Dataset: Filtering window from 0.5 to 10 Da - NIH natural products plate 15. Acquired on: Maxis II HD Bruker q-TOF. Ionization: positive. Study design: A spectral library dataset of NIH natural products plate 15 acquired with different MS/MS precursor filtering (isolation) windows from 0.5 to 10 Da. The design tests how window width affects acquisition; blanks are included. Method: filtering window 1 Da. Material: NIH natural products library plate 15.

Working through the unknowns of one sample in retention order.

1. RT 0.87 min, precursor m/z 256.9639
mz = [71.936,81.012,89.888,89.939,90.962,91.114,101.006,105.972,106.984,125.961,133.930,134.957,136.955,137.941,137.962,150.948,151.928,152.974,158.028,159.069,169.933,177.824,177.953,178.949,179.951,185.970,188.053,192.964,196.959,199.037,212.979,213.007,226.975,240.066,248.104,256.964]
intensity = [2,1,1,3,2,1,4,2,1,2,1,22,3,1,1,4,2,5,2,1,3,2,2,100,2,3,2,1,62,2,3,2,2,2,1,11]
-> Reads as inorganic or metal-containing ion.

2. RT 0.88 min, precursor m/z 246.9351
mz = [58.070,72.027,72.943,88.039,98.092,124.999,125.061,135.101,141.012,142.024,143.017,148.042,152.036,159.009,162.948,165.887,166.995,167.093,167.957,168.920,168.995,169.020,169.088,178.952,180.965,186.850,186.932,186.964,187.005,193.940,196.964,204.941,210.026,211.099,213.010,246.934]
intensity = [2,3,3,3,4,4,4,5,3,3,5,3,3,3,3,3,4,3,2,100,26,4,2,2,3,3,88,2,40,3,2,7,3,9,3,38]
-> Reads as inorganic or metal-containing ion.

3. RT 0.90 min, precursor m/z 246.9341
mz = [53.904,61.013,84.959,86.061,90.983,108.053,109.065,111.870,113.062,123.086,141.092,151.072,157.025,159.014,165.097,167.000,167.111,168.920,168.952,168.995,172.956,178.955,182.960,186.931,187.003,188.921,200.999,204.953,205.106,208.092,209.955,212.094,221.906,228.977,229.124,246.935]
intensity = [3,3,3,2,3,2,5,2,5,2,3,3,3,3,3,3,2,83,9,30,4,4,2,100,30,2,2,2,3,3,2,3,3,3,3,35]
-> Reads as inorganic or metal-containing ion.

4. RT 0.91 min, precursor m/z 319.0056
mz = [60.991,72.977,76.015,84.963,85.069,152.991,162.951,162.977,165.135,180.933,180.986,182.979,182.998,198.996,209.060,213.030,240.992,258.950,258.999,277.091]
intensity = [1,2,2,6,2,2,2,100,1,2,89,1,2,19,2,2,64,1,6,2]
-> Reads as inorganic or metal-containing ion.

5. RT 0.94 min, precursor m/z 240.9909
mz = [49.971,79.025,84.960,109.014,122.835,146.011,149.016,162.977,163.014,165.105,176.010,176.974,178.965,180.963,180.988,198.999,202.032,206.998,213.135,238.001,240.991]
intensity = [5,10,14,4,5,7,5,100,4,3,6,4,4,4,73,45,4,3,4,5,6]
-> Reads as inorganic or metal-containing ion.

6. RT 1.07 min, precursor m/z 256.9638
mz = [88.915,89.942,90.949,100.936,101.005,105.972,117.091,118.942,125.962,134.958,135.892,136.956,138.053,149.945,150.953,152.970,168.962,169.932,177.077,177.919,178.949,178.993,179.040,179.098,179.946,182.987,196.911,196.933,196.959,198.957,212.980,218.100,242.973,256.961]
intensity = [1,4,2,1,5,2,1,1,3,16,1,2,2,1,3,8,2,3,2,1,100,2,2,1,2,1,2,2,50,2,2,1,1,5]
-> Reads as inorganic or metal-containing ion.

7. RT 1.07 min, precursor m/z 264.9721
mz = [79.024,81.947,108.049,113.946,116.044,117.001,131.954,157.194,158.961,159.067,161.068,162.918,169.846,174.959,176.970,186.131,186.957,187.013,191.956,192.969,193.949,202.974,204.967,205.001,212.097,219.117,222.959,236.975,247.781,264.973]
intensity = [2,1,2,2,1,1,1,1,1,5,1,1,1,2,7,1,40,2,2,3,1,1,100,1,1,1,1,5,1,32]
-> Reads as inorganic or metal-containing ion.

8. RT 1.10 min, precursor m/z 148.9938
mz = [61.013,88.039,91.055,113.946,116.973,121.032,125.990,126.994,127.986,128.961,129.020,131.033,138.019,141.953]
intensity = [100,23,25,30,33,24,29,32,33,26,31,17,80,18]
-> No formula scored well. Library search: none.

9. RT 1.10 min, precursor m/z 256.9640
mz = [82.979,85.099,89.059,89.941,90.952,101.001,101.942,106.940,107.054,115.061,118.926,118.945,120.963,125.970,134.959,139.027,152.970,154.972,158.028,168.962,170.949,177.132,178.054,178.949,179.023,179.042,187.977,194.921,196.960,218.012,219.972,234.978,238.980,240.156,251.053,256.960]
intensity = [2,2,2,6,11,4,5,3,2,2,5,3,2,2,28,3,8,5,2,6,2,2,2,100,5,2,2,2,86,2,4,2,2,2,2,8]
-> Reads as inorganic or metal-containing ion.

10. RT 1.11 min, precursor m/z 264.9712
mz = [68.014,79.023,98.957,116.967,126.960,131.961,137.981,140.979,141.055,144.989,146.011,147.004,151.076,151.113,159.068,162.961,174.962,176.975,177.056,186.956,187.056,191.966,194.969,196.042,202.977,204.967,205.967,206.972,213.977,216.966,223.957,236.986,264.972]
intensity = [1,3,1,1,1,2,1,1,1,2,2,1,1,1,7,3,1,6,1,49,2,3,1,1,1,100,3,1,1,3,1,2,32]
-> Reads as inorganic or metal-containing ion.

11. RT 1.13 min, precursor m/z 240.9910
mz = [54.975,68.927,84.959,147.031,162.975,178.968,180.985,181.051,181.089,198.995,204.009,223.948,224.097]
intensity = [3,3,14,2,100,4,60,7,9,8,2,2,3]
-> Reads as inorganic or metal-containing ion.

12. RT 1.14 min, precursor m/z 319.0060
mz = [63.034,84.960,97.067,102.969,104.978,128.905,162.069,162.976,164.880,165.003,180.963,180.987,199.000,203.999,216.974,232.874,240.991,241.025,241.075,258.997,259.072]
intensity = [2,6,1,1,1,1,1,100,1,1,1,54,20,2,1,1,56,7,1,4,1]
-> Reads as inorganic or metal-containing ion.

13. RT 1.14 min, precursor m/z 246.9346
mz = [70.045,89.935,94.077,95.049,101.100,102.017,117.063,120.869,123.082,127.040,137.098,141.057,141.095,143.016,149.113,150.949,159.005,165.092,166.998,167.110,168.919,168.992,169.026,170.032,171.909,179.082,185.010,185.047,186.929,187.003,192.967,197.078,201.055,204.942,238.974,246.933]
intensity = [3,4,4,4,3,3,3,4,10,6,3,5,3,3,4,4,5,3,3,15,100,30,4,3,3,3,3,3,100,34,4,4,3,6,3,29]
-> Reads as inorganic or metal-containing ion.

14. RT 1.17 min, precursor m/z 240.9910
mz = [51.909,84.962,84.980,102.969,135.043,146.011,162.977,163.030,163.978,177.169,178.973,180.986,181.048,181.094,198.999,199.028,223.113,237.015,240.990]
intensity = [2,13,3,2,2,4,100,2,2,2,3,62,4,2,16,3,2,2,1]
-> Reads as inorganic or metal-containing ion.

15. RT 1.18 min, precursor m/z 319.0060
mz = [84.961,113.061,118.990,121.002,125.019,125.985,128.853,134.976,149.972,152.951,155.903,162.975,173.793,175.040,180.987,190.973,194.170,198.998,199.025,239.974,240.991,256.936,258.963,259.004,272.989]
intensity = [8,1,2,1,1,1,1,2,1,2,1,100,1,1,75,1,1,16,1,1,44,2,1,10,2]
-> Reads as inorganic or metal-containing ion.

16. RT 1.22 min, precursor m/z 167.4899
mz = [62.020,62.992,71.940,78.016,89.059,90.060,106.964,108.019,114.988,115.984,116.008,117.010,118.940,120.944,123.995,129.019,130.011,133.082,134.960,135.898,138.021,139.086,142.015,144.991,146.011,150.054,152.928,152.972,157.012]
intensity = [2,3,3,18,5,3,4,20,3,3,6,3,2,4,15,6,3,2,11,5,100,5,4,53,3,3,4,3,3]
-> No formula scored well. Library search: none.
